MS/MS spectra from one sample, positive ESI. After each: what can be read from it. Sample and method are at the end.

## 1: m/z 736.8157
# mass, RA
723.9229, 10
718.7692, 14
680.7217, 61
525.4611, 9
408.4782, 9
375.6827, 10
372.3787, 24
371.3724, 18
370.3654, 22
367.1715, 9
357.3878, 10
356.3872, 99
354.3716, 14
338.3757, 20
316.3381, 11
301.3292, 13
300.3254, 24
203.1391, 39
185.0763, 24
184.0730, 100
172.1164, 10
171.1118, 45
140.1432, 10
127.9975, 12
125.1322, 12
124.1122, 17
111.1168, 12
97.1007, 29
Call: By mass alone: 140.1432 C9H18N+, 125.1322 C9H17+, 124.1122 C8H14N+, 111.1168 C8H15+, 97.1007 C7H13+. Observed at 73.0 min.

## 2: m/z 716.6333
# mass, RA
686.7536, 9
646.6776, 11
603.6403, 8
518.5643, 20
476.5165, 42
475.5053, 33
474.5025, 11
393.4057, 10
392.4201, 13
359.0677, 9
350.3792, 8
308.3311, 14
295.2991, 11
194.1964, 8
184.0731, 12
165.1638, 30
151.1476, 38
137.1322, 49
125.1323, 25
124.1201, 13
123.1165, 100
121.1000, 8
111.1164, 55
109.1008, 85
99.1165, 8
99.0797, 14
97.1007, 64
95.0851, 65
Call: Tentative composition C49H82NO2+. This scan alone may not settle the call. Observed at 73.0 min.
Peak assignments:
518.5643 C36H72N+ (loss of C13H10O2)
476.5165 C33H66N+
474.5025 C33H64N+
308.3311 C21H42N+
295.2991 C20H39O+
165.1638 C12H21+
151.1476 C11H19+
137.1322 C10H17+
125.1323 C9H17+
123.1165 C9H15+
121.1000 C9H13+
111.1164 C8H15+
109.1008 C8H13+
99.1165 C7H15+
99.0797 C6H11O+
97.1007 C7H13+
95.0851 C7H11+

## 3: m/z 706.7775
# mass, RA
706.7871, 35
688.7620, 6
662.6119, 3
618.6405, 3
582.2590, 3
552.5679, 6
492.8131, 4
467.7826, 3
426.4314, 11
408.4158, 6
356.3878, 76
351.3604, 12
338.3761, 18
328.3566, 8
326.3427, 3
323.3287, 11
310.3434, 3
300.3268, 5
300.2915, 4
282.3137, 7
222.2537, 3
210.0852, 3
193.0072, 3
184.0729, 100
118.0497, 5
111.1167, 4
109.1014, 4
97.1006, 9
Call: By mass alone: 118.0497 C4H8NO3+, 97.1006 C7H13+. Observed at 73.1 min.

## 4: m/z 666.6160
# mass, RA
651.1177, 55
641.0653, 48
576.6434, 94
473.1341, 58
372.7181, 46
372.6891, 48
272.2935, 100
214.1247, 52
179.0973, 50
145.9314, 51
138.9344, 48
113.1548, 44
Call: Ion formula C45H80NO2+; adduct and structure open. This scan alone may not settle the call. Observed at 73.3 min.

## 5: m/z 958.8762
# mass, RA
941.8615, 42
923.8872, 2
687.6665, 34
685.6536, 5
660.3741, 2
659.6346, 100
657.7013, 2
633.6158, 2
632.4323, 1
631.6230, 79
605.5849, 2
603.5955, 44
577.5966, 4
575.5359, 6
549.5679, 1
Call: Ion formula C61H116NO6+; adduct and structure open. Observed at 73.3 min.

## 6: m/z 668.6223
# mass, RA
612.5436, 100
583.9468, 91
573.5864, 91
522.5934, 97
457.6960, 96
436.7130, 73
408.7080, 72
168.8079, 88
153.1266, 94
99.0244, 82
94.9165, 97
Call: Reads as inorganic or metal-containing ion. Observed at 73.4 min.

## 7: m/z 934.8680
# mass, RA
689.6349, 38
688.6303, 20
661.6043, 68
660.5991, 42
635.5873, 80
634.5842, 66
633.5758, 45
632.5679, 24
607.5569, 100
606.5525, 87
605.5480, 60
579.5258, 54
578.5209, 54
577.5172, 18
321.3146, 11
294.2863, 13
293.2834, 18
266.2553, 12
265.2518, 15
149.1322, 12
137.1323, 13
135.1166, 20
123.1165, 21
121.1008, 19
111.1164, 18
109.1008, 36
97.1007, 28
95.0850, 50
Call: Tentative composition C59H114NO6+. The selected precursor is its M+2 isotope peak. Observed at 73.4 min.

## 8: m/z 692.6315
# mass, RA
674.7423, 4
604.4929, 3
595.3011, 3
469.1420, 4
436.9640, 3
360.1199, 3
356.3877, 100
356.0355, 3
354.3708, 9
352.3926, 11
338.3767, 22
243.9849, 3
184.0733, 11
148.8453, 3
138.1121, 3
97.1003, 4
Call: Ion formula C47H82NO2+; adduct and structure open. This scan alone may not settle the call. Observed at 73.4 min.
Peak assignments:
356.3877 C23H50NO+
354.3708 C23H48NO+
352.3926 C24H50N+
338.3767 C23H48N+
97.1003 C7H13+

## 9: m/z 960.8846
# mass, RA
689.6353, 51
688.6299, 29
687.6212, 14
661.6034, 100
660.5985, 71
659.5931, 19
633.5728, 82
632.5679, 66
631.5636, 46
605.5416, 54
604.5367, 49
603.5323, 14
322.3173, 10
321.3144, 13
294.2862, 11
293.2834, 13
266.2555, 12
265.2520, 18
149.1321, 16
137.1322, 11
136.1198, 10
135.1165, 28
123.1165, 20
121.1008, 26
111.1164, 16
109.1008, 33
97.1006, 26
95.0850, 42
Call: Ion formula C61H116NO6+; adduct and structure open. The selected precursor is its M+2 isotope peak. Observed at 73.4 min.

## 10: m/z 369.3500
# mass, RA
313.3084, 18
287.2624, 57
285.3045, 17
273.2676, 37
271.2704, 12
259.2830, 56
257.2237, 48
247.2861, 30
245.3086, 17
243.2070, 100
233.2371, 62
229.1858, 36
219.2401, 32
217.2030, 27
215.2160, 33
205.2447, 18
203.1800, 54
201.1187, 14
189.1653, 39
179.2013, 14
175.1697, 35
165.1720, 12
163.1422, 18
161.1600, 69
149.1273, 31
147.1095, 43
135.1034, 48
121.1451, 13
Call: Ion formula C27H45+; adduct and structure open. This scan alone may not settle the call. Some main peaks are unassigned, so the spectrum may be mixed. Observed at 73.5 min.

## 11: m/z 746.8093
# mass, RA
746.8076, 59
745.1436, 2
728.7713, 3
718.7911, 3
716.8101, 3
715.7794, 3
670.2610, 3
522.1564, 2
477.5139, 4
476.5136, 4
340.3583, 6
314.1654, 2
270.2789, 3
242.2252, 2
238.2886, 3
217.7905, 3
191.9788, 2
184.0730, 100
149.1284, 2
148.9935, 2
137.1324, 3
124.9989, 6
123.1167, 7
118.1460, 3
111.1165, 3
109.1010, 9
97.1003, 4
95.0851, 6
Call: By mass alone: 123.1167 C9H15+, 109.1010 C8H13+, 95.0851 C7H11+. Observed at 73.5 min.

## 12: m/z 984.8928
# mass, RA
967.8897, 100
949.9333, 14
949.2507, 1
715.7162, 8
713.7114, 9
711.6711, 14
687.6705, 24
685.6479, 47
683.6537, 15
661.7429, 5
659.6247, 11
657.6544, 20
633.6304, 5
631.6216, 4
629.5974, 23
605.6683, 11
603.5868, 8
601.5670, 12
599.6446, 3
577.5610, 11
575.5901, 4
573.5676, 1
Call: Ion formula C63H118NO6+; adduct and structure open. Class: Glycerolipids. This scan alone may not settle the call. Observed at 73.5 min.
Peak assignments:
967.8897 C63H117NO5+•
685.6479 C46H85O3+
683.6537 C43H87O5+
657.6544 C45H85O2+
633.6304 C46H81+

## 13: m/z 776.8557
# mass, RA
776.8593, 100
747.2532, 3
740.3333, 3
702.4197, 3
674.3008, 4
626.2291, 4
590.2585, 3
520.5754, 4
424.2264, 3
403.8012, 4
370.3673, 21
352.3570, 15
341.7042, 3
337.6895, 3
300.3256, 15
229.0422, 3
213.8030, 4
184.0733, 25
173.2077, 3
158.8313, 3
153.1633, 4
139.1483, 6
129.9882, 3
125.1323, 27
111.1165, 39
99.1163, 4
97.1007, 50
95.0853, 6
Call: By mass alone: 153.1633 C11H21+, 139.1483 C10H19+, 125.1323 C9H17+, 111.1165 C8H15+, 99.1163 C7H15+, 97.1007 C7H13+, 95.0853 C7H11+. Observed at 73.6 min.

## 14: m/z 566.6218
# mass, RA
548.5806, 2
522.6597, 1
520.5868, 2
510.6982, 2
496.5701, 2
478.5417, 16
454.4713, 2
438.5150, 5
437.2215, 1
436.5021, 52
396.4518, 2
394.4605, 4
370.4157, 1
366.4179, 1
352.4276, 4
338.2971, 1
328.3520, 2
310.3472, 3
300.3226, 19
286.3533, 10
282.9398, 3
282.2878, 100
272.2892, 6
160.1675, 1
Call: Ion formula C38H80NO+; adduct and structure open. This scan alone may not settle the call. Observed at 73.7 min.

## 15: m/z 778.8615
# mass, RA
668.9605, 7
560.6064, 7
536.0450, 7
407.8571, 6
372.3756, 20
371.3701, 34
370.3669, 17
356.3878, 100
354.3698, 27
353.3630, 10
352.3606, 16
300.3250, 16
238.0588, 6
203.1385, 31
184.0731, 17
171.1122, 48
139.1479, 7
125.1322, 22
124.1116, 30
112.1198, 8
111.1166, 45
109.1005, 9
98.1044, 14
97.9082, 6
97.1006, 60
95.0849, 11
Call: By mass alone: 171.1122 C8H15N2O2+, 139.1479 C10H19+, 125.1322 C9H17+, 124.1116 C8H14N+, 111.1166 C8H15+, 109.1005 C8H13+, 97.1006 C7H13+, 95.0849 C7H11+. Observed at 73.7 min.

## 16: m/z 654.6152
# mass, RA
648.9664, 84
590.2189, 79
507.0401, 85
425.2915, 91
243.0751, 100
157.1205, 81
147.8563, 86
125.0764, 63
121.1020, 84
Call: Tentative composition C44H80NO2+. This scan alone may not settle the call. Observed at 73.7 min.

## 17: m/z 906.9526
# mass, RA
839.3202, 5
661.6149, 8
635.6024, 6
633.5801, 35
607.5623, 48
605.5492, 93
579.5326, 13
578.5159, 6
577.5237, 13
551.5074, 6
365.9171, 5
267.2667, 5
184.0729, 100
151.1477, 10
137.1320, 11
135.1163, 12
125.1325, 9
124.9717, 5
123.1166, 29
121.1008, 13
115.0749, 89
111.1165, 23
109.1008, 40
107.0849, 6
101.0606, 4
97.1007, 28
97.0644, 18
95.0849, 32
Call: By mass alone: 151.1477 C11H19+, 137.1320 C10H17+, 135.1163 C10H15+, 125.1325 C9H17+, 123.1166 C9H15+, 121.1008 C9H13+, 115.0749 C6H11O2+, 111.1165 C8H15+, 109.1008 C8H13+, 107.0849 C8H11+, 97.1007 C7H13+, 97.0644 C6H9O+, 95.0849 C7H11+. Observed at 73.8 min.

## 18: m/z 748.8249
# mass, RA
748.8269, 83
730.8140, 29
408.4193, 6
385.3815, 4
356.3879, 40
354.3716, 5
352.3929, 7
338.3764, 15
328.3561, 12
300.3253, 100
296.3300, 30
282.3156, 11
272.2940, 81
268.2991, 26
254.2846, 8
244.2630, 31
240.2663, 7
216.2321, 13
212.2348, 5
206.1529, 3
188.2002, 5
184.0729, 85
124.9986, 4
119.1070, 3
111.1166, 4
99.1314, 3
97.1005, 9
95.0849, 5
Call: Precursor loses H2O to 730.8140. By mass alone: 97.1005 C7H13+. Observed at 73.8 min.

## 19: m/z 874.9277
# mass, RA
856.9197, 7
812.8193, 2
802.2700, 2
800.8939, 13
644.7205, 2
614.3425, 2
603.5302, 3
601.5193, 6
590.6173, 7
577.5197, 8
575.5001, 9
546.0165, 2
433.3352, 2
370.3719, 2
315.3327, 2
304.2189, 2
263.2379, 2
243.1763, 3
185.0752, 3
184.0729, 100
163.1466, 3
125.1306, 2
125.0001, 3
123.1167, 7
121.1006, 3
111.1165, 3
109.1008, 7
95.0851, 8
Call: By mass alone: 123.1167 C9H15+, 109.1008 C8H13+, 95.0851 C7H11+. Observed at 73.8 min.

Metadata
Organism: Homo sapiens
Acquired on: LTQ Orbitrap Velos
Material: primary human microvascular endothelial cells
Treatment: icMERS-CoV infection
Time: 0 h
Extract: MPLEx chloroform phase (lipids)
Method: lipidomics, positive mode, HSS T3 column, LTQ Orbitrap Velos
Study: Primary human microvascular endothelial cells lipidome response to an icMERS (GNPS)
Tags: omics, lipidomics, MERS-CoV
MassIVE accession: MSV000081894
